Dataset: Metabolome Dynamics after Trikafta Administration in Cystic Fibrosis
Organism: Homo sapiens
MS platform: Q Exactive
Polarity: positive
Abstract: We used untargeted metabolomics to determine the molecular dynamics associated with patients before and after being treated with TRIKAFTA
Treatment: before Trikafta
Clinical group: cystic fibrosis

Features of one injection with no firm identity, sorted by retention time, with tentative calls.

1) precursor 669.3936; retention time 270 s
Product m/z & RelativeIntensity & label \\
70.0651 & 999 & C4H8N+ \\
72.0808 & 688 & C4H10N+ \\
86.0964 & 334 & C5H12N+ \\
87.0552 & 74 & C3H7N2O+ \\
167.0814 & 91 & C8H11N2O2+ \\
212.1054 & 128 & C12H12N4+• \\
214.1189 & 149 & C9H16N3O3+ \\
229.1172 & 74 &  \\
343.1971 & 754 &  \\
456.2805 & 76 & C21H38N5O6+ \\
Ion C30H53N8O9+, likely [M+H]+ of C30H52N8O9; structure open. (p = 0.80)

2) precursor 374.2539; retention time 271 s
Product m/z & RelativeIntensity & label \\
69.0699 & 999 & C5H9+ \\
72.0808 & 713 & C4H10N+ \\
85.0284 & 298 & C4H5O2+ \\
97.0648 & 528 & C6H9O+ \\
98.0965 & 489 & C6H12N+ \\
113.0597 & 583 & C6H9O2+ \\
116.0706 & 474 & C5H10NO2+ \\
116.1069 & 494 & C6H14NO+ \\
158.1176 & 638 & C8H16NO2+ \\
374.2534 & 788 & precursor \\
Ion formula probably C19H36NO6+. (p = 0.59)

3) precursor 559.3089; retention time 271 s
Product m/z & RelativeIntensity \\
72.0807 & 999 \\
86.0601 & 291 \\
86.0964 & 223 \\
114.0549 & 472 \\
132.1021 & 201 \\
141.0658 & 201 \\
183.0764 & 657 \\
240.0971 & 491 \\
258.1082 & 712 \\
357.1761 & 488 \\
Low-mass fragments fit 141.0658 C6H9N2O2+, 132.1021 C6H14NO2+, 114.0549 C5H8NO2+, 86.0964 C5H12N+, 86.0601 C4H8NO+, 72.0807 C4H10N+. Commonly read as 86.0964 (leucine or isoleucine immonium), though other structures fit. Tentative formulas, best first: C24H43N6O9+, score 0.24. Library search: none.

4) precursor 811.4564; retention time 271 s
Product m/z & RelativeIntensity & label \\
70.0651 & 999 & C4H8N+ \\
72.0808 & 59 & C4H10N+ \\
127.0866 & 516 & C6H11N2O+ \\
155.0815 & 418 & C7H11N2O2+ \\
169.1335 & 80 & C9H17N2O+ \\
252.1339 & 95 & C12H18N3O3+ \\
351.2019 & 60 &  \\
567.2764 & 81 & C25H39N6O9+ \\
680.3602 & 188 & C31H50N7O10+ \\
811.4553 & 262 & precursor \\
Ion formula probably C37H63N8O12+. (p = 0.65)

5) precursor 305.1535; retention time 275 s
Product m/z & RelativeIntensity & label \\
74.0059 & 81 & C2H4NS+ \\
86.0964 & 186 & C5H12N+ \\
95.0729 & 126 &  \\
102.0372 & 286 & C4H8NS+ \\
128.0529 & 999 & C6H10NS+ \\
146.0636 & 224 & C6H12NOS+ \\
241.1371 & 116 & C12H21N2OS+ \\
259.1107 & 66 & C11H19N2O3S+ \\
287.1420 & 431 & C13H23N2O3S+ \\
305.1526 & 156 & precursor \\
Ion formula probably C13H25N2O4S+. (p = 0.65)

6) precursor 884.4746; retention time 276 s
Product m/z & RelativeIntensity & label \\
70.0652 & 999 & C4H8N+ \\
84.0445 & 98 & C4H6NO+ \\
86.0964 & 125 & C5H12N+ \\
185.0926 & 88 & C8H13N2O3+ \\
213.0868 & 155 & C9H13N2O4+ \\
270.1080 & 98 & C11H16N3O5+ \\
287.1348 & 77 &  \\
398.1672 & 89 &  \\
642.3422 & 194 &  \\
739.3591 & 68 & C32H51N8O12+ \\
Ion formula probably C39H66N9O14+. This ion alone may not settle the call. (p = 0.51)

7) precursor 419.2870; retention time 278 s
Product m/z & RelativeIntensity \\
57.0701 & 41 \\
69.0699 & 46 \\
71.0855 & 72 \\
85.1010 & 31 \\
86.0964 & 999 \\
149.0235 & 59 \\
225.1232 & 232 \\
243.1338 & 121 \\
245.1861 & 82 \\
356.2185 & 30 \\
Tentative formulas, best first: C19H39N4O6+, score 0.71. If right, neutral C19H38N4O6, [M+H]+. If C19H39N4O6+: peaks explained: 245.1861 C12H25N2O3+, 243.1338 C11H19N2O4+, 225.1232 C11H17N2O3+, 149.0235 C8H5O3+, 86.0964 C5H12N+, 71.0855 C5H11+, 69.0699 C5H9+, 57.0701 C4H9+. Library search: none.

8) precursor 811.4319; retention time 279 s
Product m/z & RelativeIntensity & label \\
70.0652 & 661 & C4H8N+ \\
72.0806 & 90 & C4H10N+ \\
84.0808 & 68 & C5H10N+ \\
86.0964 & 302 & C5H12N+ \\
120.0808 & 272 & C8H10N+ \\
184.0735 & 131 & C10H11NNaO+ \\
312.1685 & 138 & C16H23N3NaO2+ \\
609.3354 & 114 &  \\
708.4058 & 73 &  \\
811.4315 & 999 & precursor \\
Ion C38H60N8NaO10+, likely [M+Na]+ of C38H60N8O10; structure open. This ion alone may not settle the call. (p = 0.89)

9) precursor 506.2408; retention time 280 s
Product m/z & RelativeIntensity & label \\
70.0652 & 999 & C4H8N+ \\
86.0964 & 95 & C5H12N+ \\
104.0625 & 47 &  \\
120.0811 & 207 & C8H10N+ \\
134.1105 & 48 &  \\
152.8844 & 50 &  \\
183.1136 & 52 & C9H15N2O2+ \\
184.0116 & 44 &  \\
302.1498 & 627 & C16H20N3O3+ \\
504.3376 & 50 &  \\
Ion C27H32N5O5+, likely [M+H]+ of C27H31N5O5; structure open. (p = 0.86).
Chance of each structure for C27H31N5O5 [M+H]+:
  NCC(=O)NC(Cc1ccccc1)C(=O)N1CCCC1C(=O)NC(Cc1c[nH]c2ccccc12)C(=O)O (in silico): 11%
  NC(Cc1ccccc1)C(=O)NCC(=O)N1CCCC1C(=O)NC(Cc1c[nH]c2ccccc12)C(=O)O (in silico): 8%
  something else: 81%

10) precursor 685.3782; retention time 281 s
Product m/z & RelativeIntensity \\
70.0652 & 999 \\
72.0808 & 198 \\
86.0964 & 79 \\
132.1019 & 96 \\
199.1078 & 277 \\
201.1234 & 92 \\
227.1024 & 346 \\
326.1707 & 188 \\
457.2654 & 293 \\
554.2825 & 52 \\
Low-mass fragments fit 132.1019 C6H14NO2+, 86.0964 C5H12N+, 72.0808 C4H10N+, 70.0652 C4H8N+. Commonly read as 70.0652 (proline immonium), though other structures fit. No formula scored well. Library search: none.

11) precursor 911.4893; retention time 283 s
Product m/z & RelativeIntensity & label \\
84.0808 & 503 & C5H10N+ \\
86.0965 & 271 & C5H12N+ \\
120.0808 & 999 & C8H10N+ \\
129.1022 & 571 & C6H13N2O+ \\
217.0818 & 284 & C8H13N2O5+ \\
245.0765 & 367 & C9H13N2O6+ \\
392.1458 & 217 &  \\
505.2260 & 202 &  \\
746.4044 & 230 &  \\
911.4919 & 450 & precursor \\
Ion formula probably C45H67N8O12+. (p = 0.55)

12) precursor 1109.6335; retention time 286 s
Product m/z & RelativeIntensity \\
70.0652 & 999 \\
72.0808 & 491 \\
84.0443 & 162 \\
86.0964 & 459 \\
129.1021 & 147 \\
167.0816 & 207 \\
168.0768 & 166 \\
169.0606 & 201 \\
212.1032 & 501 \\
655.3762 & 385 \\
Low-mass fragments fit 169.0606 C7H9N2O3+, 167.0816 C8H11N2O2+, 129.1021 C6H13N2O+, 86.0964 C5H12N+, 84.0443 C4H6NO+, 72.0808 C4H10N+, 70.0652 C4H8N+. Commonly read as 86.0964 (leucine or isoleucine immonium), 84.0443 (glutamate or glutamine fragment), 70.0652 (proline immonium), though other structures fit. No formula scored well. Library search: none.

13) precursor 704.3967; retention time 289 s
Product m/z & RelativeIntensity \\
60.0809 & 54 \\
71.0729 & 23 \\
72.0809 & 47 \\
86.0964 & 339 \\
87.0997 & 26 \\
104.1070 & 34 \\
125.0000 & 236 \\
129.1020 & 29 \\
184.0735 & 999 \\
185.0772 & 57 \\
Low-mass fragments fit 86.0964 C5H12N+, 60.0809 C3H10N+. No formula scored well. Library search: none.

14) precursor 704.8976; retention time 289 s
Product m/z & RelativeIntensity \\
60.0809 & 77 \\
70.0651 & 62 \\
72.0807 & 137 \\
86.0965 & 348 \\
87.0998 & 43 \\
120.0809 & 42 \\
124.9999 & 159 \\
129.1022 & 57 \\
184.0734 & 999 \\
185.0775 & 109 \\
Low-mass fragments fit 129.1022 C6H13N2O+, 86.0965 C5H12N+, 72.0807 C4H10N+, 70.0651 C4H8N+, 60.0809 C3H10N+. No formula scored well. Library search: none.

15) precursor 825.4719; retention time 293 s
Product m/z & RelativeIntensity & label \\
70.0652 & 999 & C4H8N+ \\
86.0963 & 84 & C5H12N+ \\
126.0547 & 52 & C6H8NO2+ \\
127.0867 & 336 & C6H11N2O+ \\
155.0816 & 228 & C7H11N2O2+ \\
169.1337 & 64 & C9H17N2O+ \\
252.1348 & 57 & C12H18N3O3+ \\
567.2780 & 64 &  \\
680.3605 & 98 & C31H50N7O10+ \\
825.4617 & 114 & precursor \\
Ion formula probably C38H65N8O12+. Class: Polypeptides. (p = 0.76)

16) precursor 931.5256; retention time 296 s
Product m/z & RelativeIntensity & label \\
72.0808 & 77 & C4H10N+ \\
86.0964 & 268 & C5H12N+ \\
130.0651 & 65 & C9H8N+ \\
132.0808 & 132 & C9H10N+ \\
159.0917 & 999 & C10H11N2+ \\
187.0867 & 59 & C11H11N2O+ \\
272.1756 & 69 & C16H22N3O+ \\
373.1863 & 136 &  \\
486.2703 & 58 &  \\
782.4190 & 72 &  \\
Ion C44H71N10O12+, likely [M+H]+ of C44H70N10O12; structure open. (p = 0.75).
Chance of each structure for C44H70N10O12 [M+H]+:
  CC(C)CC(NC(=O)C(CC(C)C)NC(=O)C(CO)NC(=O)CNC(=O)CNC(=O)C(CC(C)C)NC(=O)C(Cc1c[nH]c2ccccc12)NC(=O)C(NC(=O)C(N)CO)C(C)C)C(=O)O: 17%
  something else: 83%

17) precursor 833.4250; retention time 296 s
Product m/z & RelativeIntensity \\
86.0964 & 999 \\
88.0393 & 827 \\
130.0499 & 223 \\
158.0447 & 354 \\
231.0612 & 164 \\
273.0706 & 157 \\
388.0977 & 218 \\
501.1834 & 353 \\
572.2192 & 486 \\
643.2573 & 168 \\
Low-mass fragments fit 130.0499 C5H8NO3+, 88.0393 C3H6NO2+, 86.0964 C5H12N+. Commonly read as 86.0964 (leucine or isoleucine immonium), though other structures fit. No formula scored well. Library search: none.

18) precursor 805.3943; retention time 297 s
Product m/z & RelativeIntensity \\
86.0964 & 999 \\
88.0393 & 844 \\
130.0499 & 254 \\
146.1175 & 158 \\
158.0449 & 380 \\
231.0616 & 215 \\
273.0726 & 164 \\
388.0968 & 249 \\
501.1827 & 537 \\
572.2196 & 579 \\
Low-mass fragments fit 158.0449 C6H8NO4+, 146.1175 C7H16NO2+, 130.0499 C5H8NO3+, 88.0393 C3H6NO2+, 86.0964 C5H12N+. Commonly read as 86.0964 (leucine or isoleucine immonium), though other structures fit. No formula scored well. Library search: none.

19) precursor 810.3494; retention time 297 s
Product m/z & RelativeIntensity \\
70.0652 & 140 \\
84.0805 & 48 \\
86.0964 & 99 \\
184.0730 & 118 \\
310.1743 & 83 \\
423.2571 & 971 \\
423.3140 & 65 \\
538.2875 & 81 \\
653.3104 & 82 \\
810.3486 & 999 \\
Low-mass fragments fit 86.0964 C5H12N+, 70.0652 C4H8N+. No formula scored well. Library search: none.

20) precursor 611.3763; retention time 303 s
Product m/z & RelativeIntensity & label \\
55.0544 & 75 & C4H7+ \\
72.0808 & 944 & C4H10N+ \\
86.0964 & 999 & C5H12N+ \\
157.0971 & 110 & C7H13N2O2+ \\
175.1074 & 72 & C7H15N2O3+ \\
197.1272 & 68 &  \\
274.1756 & 243 & C12H24N3O4+ \\
338.2068 & 178 & C17H28N3O4+ \\
409.2784 & 86 &  \\
437.2775 & 122 &  \\
Ion C29H51N6O8+, likely [M+H]+ of C29H50N6O8; structure open. Class: Polypeptides. (p = 0.85).
Chance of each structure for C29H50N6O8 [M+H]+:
  CCC(C)C(NC(=O)C(CC(C)C)NC(=O)C1CCC(=O)N1)C(=O)NC(C(=O)NCC(=O)NC(C(=O)O)C(C)C)C(C)C (in silico): 7%
  CCC(C)C(NC(=O)C1CCC(=O)N1)C(=O)NC(C(=O)NC(C(=O)NCC(=O)NC(C(=O)O)C(C)C)C(C)C)C(C)CC (in silico): 3%
  something else: 90%

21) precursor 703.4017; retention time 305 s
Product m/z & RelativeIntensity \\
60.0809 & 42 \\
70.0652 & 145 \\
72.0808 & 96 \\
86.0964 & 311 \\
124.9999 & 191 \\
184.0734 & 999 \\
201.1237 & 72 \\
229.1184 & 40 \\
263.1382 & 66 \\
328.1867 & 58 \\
Low-mass fragments fit 86.0964 C5H12N+, 72.0808 C4H10N+, 70.0652 C4H8N+. No formula scored well. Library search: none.

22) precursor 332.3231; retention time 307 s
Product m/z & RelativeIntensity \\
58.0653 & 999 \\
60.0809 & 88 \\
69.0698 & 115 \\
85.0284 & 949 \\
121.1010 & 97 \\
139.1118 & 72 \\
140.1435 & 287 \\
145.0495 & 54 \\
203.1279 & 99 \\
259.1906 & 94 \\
Low-mass fragments fit 121.1010 C9H13+, 85.0284 C4H5O2+, 69.0698 C5H9+, 60.0809 C3H10N+, 58.0653 C3H8N+. Commonly read as 85.0284 (the acylcarnitine marker), though other structures fit. No formula scored well. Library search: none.

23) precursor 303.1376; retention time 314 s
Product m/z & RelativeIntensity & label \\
86.0964 & 402 & C5H12N+ \\
98.0600 & 883 & C5H8NO+ \\
126.0372 & 414 & C6H8NS+ \\
128.0528 & 550 & C6H10NS+ \\
132.1019 & 167 & C6H14NO2+ \\
144.0477 & 182 & C6H10NOS+ \\
239.1197 & 202 &  \\
257.1311 & 123 & C12H21N2O2S+ \\
285.1266 & 999 & C13H21N2O3S+ \\
303.1371 & 391 & precursor \\
Ion C13H23N2O4S+, likely [M+H]+ of C13H22N2O4S; structure open. Class: Carboxylic acids and derivatives. (p = 0.81)

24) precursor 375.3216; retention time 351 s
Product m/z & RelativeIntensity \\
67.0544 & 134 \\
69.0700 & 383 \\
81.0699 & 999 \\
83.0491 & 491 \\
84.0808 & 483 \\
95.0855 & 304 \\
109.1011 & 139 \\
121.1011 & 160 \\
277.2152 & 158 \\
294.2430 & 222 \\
Low-mass fragments fit 121.1011 C9H13+, 109.1011 C8H13+, 95.0855 C7H11+, 84.0808 C5H10N+, 83.0491 C5H7O+, 81.0699 C6H9+, 69.0700 C5H9+, 67.0544 C5H7+. Commonly read as 84.0808 (lysine or pipecolate immonium), though other structures fit. Tentative formulas, best first: C20H43N2O4+, score 0.48. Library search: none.

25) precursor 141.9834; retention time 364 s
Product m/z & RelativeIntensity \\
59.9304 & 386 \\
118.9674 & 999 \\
Reads as inorganic or metal-containing ion. This scan alone may not settle the call. (p = 0.78)

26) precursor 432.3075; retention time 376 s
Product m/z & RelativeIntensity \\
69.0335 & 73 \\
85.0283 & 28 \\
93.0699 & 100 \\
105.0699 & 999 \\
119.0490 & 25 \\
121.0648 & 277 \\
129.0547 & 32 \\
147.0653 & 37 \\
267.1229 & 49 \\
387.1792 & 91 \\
Low-mass fragments fit 121.0648 C8H9O+, 105.0699 C8H9+, 93.0699 C7H9+, 69.0335 C4H5O+. No formula scored well. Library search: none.

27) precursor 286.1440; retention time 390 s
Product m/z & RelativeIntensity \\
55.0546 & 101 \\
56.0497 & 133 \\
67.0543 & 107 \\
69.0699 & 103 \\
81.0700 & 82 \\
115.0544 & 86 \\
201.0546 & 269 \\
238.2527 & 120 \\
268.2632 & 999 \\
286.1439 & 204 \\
Composition C17H20NO3+; not identified further. Some main peaks are unassigned, so the spectrum may be mixed.

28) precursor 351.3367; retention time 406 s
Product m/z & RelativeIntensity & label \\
55.0545 & 65 & C4H7+ \\
67.0542 & 149 & C5H7+ \\
69.0700 & 98 & C5H9+ \\
72.0808 & 968 & C4H10N+ \\
81.0698 & 172 & C6H9+ \\
95.0854 & 126 & C7H11+ \\
109.1012 & 58 & C8H13+ \\
123.1172 & 47 & C9H15+ \\
334.3099 & 468 & C22H40NO+ \\
351.3367 & 999 & precursor \\
A weak lead: FA 18:2 amide of putrescine, C22H42N2O, [M+H]+. (p = 0.65)

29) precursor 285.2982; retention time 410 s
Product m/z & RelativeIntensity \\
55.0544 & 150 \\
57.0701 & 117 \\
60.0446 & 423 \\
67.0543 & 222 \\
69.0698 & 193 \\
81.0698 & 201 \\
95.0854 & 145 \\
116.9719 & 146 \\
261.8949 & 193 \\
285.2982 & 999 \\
A weak lead: SPB 18:1;O, C18H37NO, [M+H]+. What was isolated is the M+1 isotope of that ion. (p = 0.55)

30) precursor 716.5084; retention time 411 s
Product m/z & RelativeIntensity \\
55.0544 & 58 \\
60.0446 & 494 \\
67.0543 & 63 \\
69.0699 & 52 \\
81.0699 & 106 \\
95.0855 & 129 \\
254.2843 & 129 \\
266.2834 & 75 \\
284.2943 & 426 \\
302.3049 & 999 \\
Tentative formulas, best first: C42H70NO8+, score 0.71. If right, neutral C42H69NO8, [M+H]+. If C42H70NO8+: main product ions: 302.3049 C18H40NO2+, 284.2943 C18H38NO+, 266.2834 C18H36N+, 254.2843 C17H36N+, 95.0855 C7H11+, 81.0699 C6H9+, 69.0699 C5H9+, 67.0543 C5H7+, 60.0446 C2H6NO+, 55.0544 C4H7+. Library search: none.
